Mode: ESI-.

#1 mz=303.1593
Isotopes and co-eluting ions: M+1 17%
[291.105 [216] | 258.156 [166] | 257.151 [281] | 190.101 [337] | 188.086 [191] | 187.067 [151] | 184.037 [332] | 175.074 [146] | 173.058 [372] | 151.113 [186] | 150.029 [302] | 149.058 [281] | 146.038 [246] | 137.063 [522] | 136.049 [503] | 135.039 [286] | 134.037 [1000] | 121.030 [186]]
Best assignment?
Best ion formula, uncertain: C18H23O4-. Some main peaks are unassigned, so the spectrum may be mixed. Retention 40 s. Collision energy 20.

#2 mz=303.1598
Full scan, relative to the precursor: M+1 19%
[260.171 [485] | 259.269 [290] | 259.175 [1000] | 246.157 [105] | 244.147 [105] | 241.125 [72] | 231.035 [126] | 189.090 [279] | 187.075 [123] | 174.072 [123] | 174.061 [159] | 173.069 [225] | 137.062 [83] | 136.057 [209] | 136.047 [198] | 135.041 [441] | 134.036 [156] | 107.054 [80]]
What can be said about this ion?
Best ion formula, uncertain: C18H23O4-. Some main peaks are unassigned, so the spectrum may be mixed. Retention 41 s. Collision energy 20.

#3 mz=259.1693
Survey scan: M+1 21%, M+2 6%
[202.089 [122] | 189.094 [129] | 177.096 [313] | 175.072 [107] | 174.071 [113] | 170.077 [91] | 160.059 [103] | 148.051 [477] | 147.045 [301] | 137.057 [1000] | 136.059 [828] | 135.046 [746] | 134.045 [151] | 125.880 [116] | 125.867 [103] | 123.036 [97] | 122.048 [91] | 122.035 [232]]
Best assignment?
Likely formula C17H24O2 ([M-H]-, ion C17H23O2-). Some main peaks are unassigned, so the spectrum may be mixed. Retention 40 s. Collision energy 20.

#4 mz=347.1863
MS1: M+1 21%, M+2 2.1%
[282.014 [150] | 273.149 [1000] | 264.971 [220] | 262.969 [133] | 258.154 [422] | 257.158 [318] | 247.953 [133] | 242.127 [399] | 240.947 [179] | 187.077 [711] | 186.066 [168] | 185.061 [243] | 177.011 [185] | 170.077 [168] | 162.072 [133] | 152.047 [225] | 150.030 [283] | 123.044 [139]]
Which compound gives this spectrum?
Best ion formula, uncertain: C20H27O5-. Some main peaks are unassigned, so the spectrum may be mixed. Retention 43 s. Collision energy 20.

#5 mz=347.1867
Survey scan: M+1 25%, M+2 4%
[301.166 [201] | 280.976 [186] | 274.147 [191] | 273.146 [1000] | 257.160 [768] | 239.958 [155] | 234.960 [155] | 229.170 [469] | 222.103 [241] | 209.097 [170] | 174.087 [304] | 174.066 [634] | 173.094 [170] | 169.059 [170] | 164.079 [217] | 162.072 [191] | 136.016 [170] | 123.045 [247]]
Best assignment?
Best ion formula, uncertain: C20H27O5-. A better scan would help confirm this. Some main peaks are unassigned, so the spectrum may be mixed. Retention 39 s. Collision energy 20.

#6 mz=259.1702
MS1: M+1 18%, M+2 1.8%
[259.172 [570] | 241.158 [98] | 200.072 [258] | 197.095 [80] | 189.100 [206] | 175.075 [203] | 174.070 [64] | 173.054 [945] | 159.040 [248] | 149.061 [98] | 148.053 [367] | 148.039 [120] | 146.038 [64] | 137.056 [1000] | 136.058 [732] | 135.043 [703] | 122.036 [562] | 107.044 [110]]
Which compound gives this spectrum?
Best ion formula, uncertain: C17H23O2-. Possibly formed in the source. Some main peaks are unassigned, so the spectrum may be mixed. Retention 39 s. Collision energy 20.

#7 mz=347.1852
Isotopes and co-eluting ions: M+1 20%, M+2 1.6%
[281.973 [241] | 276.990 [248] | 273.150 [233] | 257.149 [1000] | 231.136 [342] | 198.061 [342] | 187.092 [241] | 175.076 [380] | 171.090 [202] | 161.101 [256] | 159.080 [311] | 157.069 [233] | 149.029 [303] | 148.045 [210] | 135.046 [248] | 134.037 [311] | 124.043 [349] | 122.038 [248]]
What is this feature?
Best ion formula, uncertain: C20H27O5-. A better scan would help confirm this. Some main peaks are unassigned, so the spectrum may be mixed. Retention 42 s. Collision energy 20.

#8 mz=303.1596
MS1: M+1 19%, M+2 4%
[259.171 [1000] (C17H23O2- (CO2 lost)) | 258.171 [205] | 244.137 [150] | 229.151 [343] | 189.094 [605] (C12H13O2-) | 189.078 [423] | 187.065 [185] | 176.841 [150] | 174.076 [157] | 173.059 [185] (C11H9O2-) | 159.044 [142] (C10H7O2-) | 157.018 [173] | 149.054 [311] | 138.067 [154] | 137.060 [666] (C8H9O2-) | 136.056 [476] | 135.045 [979] (C8H7O2-) | 122.040 [299]]
Identity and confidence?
Best ion formula, uncertain: C18H23O4-. Retention 42 s. Collision energy 20.

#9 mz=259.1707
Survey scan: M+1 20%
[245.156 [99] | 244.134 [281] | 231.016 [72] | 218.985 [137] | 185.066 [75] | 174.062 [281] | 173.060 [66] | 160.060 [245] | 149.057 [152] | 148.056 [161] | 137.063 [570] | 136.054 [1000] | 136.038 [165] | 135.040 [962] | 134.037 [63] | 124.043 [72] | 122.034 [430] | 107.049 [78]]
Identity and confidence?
Best ion formula, uncertain: C17H23O2-. Possibly formed in the source. Some main peaks are unassigned, so the spectrum may be mixed. Retention 42 s. Collision energy 20.

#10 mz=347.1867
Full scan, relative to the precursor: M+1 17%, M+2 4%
[276.973 [92] | 273.151 [1000] (C17H21O3- (C3H6O2 lost)) | 264.963 [86] | 258.161 [152] | 257.148 [293] | 242.125 [271] | 238.925 [102] | 232.132 [86] | 231.139 [86] (C15H19O2-) | 229.161 [501] (C16H21O-) | 207.939 [102] | 187.079 [89] | 174.068 [145] | 148.053 [92] | 136.052 [142] | 135.043 [148] | 123.057 [96] | 122.038 [158]]
Which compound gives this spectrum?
Best ion formula, uncertain: C20H27O5-. A better scan would help confirm this. Retention 40 s. Collision energy 20.

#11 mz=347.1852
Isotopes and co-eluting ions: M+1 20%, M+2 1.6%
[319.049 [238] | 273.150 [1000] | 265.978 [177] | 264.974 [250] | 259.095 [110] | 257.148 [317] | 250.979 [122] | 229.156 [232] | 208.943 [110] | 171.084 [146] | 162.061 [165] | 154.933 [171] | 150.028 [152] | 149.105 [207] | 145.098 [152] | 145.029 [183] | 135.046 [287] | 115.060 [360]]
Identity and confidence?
Best ion formula, uncertain: C20H27O5-. Some main peaks are unassigned, so the spectrum may be mixed. Retention 42 s. Collision energy 20.

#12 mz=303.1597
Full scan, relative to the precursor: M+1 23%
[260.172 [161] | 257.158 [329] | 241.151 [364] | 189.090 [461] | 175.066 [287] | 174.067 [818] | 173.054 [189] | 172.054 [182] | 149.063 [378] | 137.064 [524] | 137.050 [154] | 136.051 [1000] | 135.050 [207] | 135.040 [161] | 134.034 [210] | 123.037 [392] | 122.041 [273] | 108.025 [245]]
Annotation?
Best ion formula, uncertain: C18H23O4-. A better scan would help confirm this. Some main peaks are unassigned, so the spectrum may be mixed. Retention 41 s. Collision energy 20.

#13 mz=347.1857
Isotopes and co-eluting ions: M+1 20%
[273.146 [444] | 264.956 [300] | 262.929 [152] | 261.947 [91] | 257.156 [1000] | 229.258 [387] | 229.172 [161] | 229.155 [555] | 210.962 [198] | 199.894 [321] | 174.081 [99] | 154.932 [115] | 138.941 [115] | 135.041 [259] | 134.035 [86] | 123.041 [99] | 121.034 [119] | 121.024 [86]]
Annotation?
Best ion formula, uncertain: C20H27O5-. Some main peaks are unassigned, so the spectrum may be mixed. Retention 39 s. Collision energy 20.

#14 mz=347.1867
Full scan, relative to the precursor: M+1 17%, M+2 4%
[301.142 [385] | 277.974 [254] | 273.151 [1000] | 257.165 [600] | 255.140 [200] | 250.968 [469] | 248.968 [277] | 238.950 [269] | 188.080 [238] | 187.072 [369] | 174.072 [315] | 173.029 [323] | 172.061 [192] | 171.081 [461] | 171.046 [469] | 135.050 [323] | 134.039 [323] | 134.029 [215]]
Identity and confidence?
Best ion formula, uncertain: C20H27O5-. A better scan would help confirm this. Some main peaks are unassigned, so the spectrum may be mixed. Retention 41 s. Collision energy 20.

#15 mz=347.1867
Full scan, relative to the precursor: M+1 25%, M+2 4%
[306.993 [146] | 301.135 [164] | 274.161 [433] | 273.147 [573] (C17H21O3- (C3H6O2 lost)) | 262.952 [155] | 259.155 [129] (C13H23O5- (C7H4 lost)) | 257.157 [140] (C17H21O2- (C3H6O3 lost)) | 242.128 [155] | 229.161 [1000] (C16H21O-) | 174.069 [152] | 173.053 [126] | 172.056 [108] | 143.051 [102] (C10H7O-) | 135.044 [260] (C8H7O2-) | 134.040 [175] | 123.050 [132] | 115.905 [292] | 106.907 [99]]
What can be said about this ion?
Best ion formula, uncertain: C20H27O5-. Retention 38 s. Collision energy 20.

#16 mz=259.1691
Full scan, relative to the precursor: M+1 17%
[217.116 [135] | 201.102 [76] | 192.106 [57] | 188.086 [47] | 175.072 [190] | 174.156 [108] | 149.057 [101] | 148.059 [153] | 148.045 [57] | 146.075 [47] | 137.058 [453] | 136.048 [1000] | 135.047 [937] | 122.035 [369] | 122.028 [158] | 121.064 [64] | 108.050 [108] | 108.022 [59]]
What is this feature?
Likely formula C17H24O2 ([M-H]-, ion C17H23O2-). Some main peaks are unassigned, so the spectrum may be mixed. Retention 41 s. Collision energy 20.

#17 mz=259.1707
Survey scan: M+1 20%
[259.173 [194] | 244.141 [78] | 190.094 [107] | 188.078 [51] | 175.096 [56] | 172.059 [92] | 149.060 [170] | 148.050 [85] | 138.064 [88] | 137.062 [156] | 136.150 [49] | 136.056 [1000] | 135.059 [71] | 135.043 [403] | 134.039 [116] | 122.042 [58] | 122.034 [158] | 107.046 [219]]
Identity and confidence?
Best ion formula, uncertain: C17H23O2-. Possibly formed in the source. Some main peaks are unassigned, so the spectrum may be mixed. Retention 42 s. Collision energy 20.

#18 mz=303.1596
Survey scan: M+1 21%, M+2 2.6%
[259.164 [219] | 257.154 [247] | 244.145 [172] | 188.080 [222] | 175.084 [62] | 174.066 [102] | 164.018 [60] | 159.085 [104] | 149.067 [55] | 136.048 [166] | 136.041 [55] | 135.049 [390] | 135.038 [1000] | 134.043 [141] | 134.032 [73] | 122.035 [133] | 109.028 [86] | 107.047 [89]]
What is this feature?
Best ion formula, uncertain: C18H23O4-. A better scan would help confirm this. Some main peaks are unassigned, so the spectrum may be mixed. Retention 38 s. Collision energy 20.

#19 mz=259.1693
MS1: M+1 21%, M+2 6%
[245.164 [39] | 244.150 [44] | 202.095 [105] | 195.046 [34] | 175.066 [38] | 174.066 [70] | 173.055 [91] | 171.072 [32] | 150.069 [44] | 149.046 [81] | 148.048 [55] | 138.062 [36] | 137.058 [360] | 136.052 [1000] | 135.046 [441] (C8H7O2-) | 134.033 [55] | 131.062 [50] | 122.036 [185]]
What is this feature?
Likely formula C17H24O2 ([M-H]-, ion C17H23O2-). Retention 39 s. Collision energy 20.
Candidates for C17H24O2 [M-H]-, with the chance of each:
  CC(C)=CCCC(C)=CCc1c(C)cc(O)cc1O, p=0.10
  CC(C)=CCCC(C)=CCc1c(O)cc(C)cc1O, p=0.10
  CC(C)=CCCC(C)=CCc1cc(O)c(C)cc1O, p=0.09
  CC(C)=CCCC(C)=CCc1cc(O)cc(C)c1O, p=0.05
  Nocarasin A, CC(C)=CCCC(C)=CCc1ccc(CO)cc1O, p=0.05
  other, p=0.61

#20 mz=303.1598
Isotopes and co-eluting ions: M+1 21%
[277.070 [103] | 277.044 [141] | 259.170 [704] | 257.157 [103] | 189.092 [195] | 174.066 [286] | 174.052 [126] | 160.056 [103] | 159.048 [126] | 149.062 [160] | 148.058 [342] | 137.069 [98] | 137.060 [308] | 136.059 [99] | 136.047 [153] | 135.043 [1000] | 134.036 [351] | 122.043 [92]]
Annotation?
Best ion formula, uncertain: C18H23O4-. Some main peaks are unassigned, so the spectrum may be mixed. Retention 37 s. Collision energy 20.

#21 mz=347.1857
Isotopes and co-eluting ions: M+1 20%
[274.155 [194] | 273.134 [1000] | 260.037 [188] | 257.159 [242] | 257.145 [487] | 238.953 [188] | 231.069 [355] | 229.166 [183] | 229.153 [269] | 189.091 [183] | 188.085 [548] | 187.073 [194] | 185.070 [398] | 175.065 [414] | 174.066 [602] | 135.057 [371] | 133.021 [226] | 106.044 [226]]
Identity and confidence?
Best ion formula, uncertain: C20H27O5-. A better scan would help confirm this. Some main peaks are unassigned, so the spectrum may be mixed. Retention 40 s. Collision energy 20.

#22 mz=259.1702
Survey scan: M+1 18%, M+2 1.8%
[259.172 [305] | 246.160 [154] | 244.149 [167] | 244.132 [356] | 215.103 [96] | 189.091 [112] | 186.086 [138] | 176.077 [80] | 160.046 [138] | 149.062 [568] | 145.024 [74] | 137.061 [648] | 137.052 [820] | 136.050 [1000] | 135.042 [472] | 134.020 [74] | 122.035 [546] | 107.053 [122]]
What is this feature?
Best ion formula, uncertain: C17H23O2-. Some main peaks are unassigned, so the spectrum may be mixed. Retention 38 s. Collision energy 20.

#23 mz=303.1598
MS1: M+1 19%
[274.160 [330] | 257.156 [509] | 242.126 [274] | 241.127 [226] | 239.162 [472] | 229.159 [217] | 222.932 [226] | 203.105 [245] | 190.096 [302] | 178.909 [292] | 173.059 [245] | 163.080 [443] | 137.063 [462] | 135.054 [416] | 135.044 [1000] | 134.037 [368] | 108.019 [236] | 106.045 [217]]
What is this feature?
Best ion formula, uncertain: C18H23O4-. Some main peaks are unassigned, so the spectrum may be mixed. Retention 42 s. Collision energy 20.

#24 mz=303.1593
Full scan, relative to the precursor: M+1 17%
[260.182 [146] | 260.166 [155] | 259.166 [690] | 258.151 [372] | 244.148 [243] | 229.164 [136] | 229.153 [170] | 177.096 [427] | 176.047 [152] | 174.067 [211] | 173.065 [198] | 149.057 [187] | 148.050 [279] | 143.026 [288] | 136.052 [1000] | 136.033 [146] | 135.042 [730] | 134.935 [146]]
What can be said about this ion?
Best ion formula, uncertain: C18H23O4-. Some main peaks are unassigned, so the spectrum may be mixed. Retention 39 s. Collision energy 20.

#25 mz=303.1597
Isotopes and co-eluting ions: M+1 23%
[261.180 [69] | 260.230 [62] | 260.174 [107] | 259.171 [707] (C17H23O2- (CO2 lost)) | 257.142 [95] | 245.144 [59] | 244.148 [187] | 203.105 [259] (C13H15O2-) | 175.077 [695] (C11H11O2-) | 170.080 [69] | 163.078 [161] (C10H11O2-) | 148.053 [425] | 148.047 [209] | 137.062 [578] (C8H9O2-) | 136.056 [175] | 135.042 [1000] | 134.031 [69] | 123.040 [73]]
Annotation?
Best ion formula, uncertain: C18H23O4-. Retention 40 s. Collision energy 20.

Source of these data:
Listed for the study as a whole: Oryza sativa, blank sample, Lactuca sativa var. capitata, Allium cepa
Mass spectrometer: Waters Xevo G2 Q-Tof
Sample: tissue: leaf, stem; organism: Lindera praecox
Title: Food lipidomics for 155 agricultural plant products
